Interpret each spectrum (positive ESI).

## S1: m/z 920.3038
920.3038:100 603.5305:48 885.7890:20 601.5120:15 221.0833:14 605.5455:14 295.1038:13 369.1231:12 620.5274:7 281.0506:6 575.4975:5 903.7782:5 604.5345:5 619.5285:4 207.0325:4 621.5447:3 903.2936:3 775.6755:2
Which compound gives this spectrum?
Reads as siloxane background ion. This scan alone may not settle the call. Eluted at 583 s.

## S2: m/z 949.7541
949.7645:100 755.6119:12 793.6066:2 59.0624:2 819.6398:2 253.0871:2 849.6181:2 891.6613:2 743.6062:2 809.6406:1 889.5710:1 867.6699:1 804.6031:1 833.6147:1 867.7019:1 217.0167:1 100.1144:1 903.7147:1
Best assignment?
Tentative composition C59H101N2O7+. Another ion of the same compound would help confirm this. Eluted at 571 s.

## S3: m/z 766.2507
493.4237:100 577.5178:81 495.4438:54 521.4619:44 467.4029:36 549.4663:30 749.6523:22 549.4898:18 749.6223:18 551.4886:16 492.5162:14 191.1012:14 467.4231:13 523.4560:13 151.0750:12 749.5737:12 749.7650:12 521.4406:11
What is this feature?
No annotation. Eluted at 605 s.

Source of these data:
Species: Homo sapiens
This injection: treatment: electroconvulsive therapy; time: about 3 weeks, before tenth ECT; material: blood plasma; clinical group: treatment-resistant depression; method: QTOF positive mode
Study: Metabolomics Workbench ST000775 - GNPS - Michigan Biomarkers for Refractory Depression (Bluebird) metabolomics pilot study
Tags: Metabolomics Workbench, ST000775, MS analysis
